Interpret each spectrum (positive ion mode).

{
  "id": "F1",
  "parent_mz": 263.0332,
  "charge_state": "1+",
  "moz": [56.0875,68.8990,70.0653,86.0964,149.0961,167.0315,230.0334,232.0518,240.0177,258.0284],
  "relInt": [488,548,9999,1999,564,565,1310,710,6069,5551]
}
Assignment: Fragments with one fitting formula: 70.0653 C4H8N+. Often a marker: 70.0653 (proline immonium); isomers are possible. Formula: undetermined. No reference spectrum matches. Retention time: 1.1 min.

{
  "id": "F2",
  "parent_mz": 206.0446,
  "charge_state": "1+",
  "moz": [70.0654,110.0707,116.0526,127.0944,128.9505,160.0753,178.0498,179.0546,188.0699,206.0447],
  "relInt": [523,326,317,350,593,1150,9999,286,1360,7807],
  "ann": ["","","","","","","C9H8NO3+ loss of CO","","","C10H8NO4+ precursor"]
}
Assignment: C10H8NO4+; most likely C10H7NO4 as [M+H]+. No structure assigned. Likely class: Quinolines and derivatives. This scan alone may not settle the call. (p = 0.92). Retention time: 1.1 min.
Structure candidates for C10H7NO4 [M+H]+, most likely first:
- xanthurenic acid, O=C(O)c1cc(O)c2cccc(O)c2n1 (0.23)
- 6-hydroxykynurenic acid, O=C(O)c1cc(=O)c2cc(O)ccc2[nH]1 (0.04)
- not listed (0.73)

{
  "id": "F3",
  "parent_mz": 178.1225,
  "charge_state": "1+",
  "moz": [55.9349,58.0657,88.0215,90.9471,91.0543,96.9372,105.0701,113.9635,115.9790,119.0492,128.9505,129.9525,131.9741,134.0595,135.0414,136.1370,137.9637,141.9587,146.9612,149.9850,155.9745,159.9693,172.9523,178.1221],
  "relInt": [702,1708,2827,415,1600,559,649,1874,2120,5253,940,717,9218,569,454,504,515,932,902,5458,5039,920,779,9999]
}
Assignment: Composition C11H16NO+; not identified further. Some main peaks are unassigned, so the spectrum may be mixed. Retention time: 1.3 min.

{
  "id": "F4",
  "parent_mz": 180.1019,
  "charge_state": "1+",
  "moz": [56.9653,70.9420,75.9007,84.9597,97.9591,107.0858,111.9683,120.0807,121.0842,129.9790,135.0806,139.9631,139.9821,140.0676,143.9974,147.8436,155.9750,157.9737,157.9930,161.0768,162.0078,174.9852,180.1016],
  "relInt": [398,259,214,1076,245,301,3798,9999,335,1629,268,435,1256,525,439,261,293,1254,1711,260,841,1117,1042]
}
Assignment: [M+H]+ of C10H13NO2, probably Methyl l-phenylalaninate, COC(=O)C(N)Cc1ccccc1. Some main peaks are unassigned, so the spectrum may be mixed. Retention time: 1.2 min.

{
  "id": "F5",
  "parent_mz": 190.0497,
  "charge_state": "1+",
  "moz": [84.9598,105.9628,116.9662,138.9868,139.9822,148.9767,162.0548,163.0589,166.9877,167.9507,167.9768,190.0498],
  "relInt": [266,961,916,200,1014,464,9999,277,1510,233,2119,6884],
  "ann": ["","","","","","","C9H8NO2+ loss of CO","","","","","C10H8NO3+ precursor"]
}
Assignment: Tentatively Kynurenic acid, O=C(O)c1cc(=O)c2ccccc2[nH]1 (C10H7NO3, [M+H]+). (p = 0.54). Retention time: 1.2 min.
Structure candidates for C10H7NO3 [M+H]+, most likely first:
- Kynurenic acid, O=C(O)c1cc(=O)c2ccccc2[nH]1 (0.54)
- not listed (0.46)

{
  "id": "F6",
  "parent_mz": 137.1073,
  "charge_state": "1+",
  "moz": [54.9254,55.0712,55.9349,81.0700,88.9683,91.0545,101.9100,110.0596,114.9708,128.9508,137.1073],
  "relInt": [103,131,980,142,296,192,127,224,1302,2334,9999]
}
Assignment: Best ion formula, uncertain: C8H13N2+. The call may need more than this one scan. Retention time: 1.2 min.

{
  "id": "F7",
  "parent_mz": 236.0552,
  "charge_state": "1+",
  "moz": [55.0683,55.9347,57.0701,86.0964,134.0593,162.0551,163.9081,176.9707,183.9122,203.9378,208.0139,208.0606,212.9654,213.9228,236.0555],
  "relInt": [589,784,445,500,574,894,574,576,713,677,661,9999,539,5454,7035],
  "ann": ["","","","","C8H8NO+","C9H8NO2+ loss of C2H2O3","","","","","","C10H10NO4+ loss of CO","","","C11H10NO5+ precursor"]
}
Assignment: Best ion formula, uncertain: C11H10NO5+. The call may need more than this one scan. (p = 0.80). Retention time: 1.3 min.

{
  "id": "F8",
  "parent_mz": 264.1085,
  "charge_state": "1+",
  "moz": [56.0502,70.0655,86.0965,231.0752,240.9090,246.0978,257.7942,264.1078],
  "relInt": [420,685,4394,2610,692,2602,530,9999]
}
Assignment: Mass differences fit H2O to 246.0978. Fragments with one fitting formula: 86.0965 C5H12N+, 70.0655 C4H8N+. Often a marker: 86.0965 (leucine or isoleucine immonium), 70.0655 (proline immonium); isomers are possible. Formula candidates: C11H22NO2S2+ (74% of fragment height). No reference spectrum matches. Retention time: 1.1 min.

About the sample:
Sample origin: Rattus norvegicus
Instrument: maXis
Material: feces
Method: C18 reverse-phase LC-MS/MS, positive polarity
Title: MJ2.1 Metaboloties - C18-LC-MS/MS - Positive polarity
Tags: MJ2.1 metabolites
